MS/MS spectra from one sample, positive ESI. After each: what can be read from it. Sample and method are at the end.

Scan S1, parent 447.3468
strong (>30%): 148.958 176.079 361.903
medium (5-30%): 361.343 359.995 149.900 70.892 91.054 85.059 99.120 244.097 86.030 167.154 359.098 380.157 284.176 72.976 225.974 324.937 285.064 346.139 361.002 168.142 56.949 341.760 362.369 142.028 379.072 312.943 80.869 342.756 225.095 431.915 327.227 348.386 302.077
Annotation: Best ion formula, uncertain: C28H47O4+. Some main peaks are unassigned, so the spectrum may be mixed. Observed at 364 s.

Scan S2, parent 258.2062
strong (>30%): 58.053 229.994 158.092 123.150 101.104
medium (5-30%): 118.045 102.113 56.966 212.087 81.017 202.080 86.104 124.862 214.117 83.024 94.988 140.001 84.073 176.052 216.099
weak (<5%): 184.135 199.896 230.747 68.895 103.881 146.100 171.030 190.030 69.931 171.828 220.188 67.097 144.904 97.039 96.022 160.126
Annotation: Formula: undetermined. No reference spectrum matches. Observed at 365 s.

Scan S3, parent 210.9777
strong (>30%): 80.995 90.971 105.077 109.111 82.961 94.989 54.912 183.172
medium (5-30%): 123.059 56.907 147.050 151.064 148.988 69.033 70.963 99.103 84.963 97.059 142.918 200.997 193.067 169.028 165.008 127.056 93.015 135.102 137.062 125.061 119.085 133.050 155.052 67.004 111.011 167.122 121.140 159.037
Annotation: Formula: undetermined. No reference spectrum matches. Observed at 365 s.

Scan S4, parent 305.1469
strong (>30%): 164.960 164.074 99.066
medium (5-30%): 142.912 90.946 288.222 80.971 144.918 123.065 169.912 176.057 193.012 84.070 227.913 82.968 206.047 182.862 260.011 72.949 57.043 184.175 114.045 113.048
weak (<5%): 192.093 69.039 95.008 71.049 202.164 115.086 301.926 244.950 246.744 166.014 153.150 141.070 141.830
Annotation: The ion is C14H22N2NaO4+. This scan alone may not settle the call. Some main peaks are unassigned, so the spectrum may be mixed. Observed at 366 s.

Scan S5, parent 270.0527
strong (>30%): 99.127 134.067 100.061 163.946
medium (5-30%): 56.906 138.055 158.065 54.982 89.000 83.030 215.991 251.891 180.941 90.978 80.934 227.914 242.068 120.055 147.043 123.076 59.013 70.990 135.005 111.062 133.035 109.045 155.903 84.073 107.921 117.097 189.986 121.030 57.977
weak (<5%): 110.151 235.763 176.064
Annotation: Formula: undetermined. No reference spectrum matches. Observed at 366 s.

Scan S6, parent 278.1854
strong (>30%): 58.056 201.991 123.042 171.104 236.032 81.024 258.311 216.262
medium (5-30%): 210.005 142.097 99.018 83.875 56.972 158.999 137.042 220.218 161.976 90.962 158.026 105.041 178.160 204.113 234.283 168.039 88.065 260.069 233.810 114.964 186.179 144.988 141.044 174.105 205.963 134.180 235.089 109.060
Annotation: Formula: undetermined. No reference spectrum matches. Observed at 367 s.

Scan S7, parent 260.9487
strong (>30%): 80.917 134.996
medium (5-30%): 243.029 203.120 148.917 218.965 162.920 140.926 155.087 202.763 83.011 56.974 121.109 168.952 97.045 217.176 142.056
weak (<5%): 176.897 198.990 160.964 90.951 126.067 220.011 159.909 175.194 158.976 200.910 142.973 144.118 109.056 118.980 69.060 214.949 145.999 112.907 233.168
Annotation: Best ion formula, uncertain: C11H4Cl2NaO2+. Some main peaks are unassigned, so the spectrum may be mixed. Observed at 368 s.

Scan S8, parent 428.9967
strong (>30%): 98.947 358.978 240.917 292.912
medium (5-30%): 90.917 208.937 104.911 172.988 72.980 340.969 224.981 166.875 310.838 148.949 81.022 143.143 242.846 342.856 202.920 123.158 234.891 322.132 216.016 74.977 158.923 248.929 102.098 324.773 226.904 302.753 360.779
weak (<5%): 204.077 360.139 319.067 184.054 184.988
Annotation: Likely inorganic or metal-containing ion. Observed at 368 s.

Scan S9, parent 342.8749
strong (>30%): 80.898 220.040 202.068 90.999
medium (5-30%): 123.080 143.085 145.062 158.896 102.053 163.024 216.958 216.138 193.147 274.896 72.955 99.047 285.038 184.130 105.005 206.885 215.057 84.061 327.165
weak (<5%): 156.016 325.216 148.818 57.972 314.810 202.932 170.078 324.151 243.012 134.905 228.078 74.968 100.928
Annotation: Formula: undetermined. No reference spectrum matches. Observed at 368 s.

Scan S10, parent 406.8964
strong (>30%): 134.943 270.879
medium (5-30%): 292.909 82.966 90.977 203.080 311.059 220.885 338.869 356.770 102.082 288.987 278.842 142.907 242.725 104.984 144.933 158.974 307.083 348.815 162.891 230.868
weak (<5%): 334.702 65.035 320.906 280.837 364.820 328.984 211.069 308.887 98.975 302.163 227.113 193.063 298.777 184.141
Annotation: Likely inorganic or metal-containing ion. Observed at 370 s.

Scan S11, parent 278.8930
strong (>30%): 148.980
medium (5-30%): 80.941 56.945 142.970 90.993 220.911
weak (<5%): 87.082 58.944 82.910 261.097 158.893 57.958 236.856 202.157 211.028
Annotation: Likely inorganic or metal-containing ion. Observed at 371 s.

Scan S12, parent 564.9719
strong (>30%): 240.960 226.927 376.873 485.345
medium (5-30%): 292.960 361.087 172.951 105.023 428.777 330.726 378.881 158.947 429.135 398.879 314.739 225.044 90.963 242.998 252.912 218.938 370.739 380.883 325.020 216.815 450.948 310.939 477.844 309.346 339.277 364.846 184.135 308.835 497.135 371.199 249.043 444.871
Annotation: Likely inorganic or metal-containing ion. Observed at 376 s.

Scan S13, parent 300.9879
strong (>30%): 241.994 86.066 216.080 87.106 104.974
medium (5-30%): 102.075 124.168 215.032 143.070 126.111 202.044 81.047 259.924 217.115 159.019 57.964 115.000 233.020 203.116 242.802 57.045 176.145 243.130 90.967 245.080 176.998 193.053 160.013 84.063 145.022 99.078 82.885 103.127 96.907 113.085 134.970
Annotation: Formula: undetermined. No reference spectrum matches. Observed at 376 s.

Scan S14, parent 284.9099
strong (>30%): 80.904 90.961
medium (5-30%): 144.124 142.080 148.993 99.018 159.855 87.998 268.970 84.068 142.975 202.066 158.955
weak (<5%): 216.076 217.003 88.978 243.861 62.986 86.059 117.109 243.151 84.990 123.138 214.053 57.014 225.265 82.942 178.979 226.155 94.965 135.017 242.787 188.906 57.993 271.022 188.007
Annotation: Formula: undetermined. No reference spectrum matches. Observed at 379 s.

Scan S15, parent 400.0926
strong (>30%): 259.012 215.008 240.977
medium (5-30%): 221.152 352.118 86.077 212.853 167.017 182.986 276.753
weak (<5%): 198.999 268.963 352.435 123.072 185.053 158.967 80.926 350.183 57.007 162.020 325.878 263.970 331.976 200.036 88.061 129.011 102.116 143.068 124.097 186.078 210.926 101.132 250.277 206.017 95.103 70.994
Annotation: Formula: undetermined. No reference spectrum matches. Observed at 379 s.

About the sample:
Organism: Homo sapiens
Mass spectrometer: Orbitrap Eclipse
Study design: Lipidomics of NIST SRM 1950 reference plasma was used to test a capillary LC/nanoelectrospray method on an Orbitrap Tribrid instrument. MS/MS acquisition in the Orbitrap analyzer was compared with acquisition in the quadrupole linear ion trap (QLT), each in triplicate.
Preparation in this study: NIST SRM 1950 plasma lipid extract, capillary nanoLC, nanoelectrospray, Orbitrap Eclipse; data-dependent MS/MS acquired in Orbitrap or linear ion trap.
Method: MS/MS in quadrupole linear ion trap
Material: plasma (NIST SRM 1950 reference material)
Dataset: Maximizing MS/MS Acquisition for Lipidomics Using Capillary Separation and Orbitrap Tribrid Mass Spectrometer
Keywords: lipidomics, nanoLC, tribrid instrument
Accession: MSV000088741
